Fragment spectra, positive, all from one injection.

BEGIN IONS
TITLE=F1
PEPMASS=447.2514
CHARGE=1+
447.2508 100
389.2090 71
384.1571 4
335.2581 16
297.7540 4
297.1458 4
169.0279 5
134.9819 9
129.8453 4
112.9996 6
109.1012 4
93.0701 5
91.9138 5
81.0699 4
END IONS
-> Likely formula C22H39O7P ([M+H]+, ion C22H40O7P+). A better scan would help confirm this. (p = 0.73). Retention time: 316 s.
Possible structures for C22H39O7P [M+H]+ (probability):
0.08 CCC=CCC=CCC=CCCCCCCCC(=O)OCC(O)COP(=O)(O)OC (in silico)
0.03 CCC=CCC=CCC=CCCCCCCCC(=O)OC(CO)COP(=O)(O)OC (in silico)
0.89 none of these
Assigned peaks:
447.2508 C22H40O7P+ precursor
389.2090 C19H34O6P+ (loss of C3H6O)
335.2581 C21H35O3+ (loss of CH5O4P)
297.1458 C12H26O6P+ (loss of C10H14O)
112.9996 CH6O4P+
109.1012 C8H13+
93.0701 C7H9+
81.0699 C6H9+

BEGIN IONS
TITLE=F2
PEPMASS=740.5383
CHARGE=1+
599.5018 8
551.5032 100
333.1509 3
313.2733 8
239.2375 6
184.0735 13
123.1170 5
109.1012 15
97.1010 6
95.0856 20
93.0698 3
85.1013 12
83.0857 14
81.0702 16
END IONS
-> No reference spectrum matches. Ranked ion formulas (unconfirmed): C45H75NO5P+ (97% of fragment height). By mass alone: 123.1170 C9H15+, 109.1012 C8H13+, 97.1010 C7H13+, 95.0856 C7H11+, 85.1013 C6H13+, 83.0857 C6H11+, 81.0702 C6H9+. Retention time: 316 s.

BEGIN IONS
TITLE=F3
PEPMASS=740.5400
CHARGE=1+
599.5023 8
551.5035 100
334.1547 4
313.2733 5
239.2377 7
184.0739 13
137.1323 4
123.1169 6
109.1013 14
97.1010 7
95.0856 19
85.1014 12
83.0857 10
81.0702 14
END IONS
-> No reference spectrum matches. Formula: undetermined. By mass alone: 123.1169 C9H15+, 109.1013 C8H13+, 97.1010 C7H13+, 95.0856 C7H11+, 85.1014 C6H13+, 83.0857 C6H11+, 81.0702 C6H9+. Retention time: 319 s.

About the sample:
Source: Cucumis melo (melon)
MS platform: Q Exactive
Material: leaves
Treatment: Bacillus subtilis triple mutant alone
Time: 5 days
Dataset: bacterized leaves
Tags: Leaves changes after bacterization
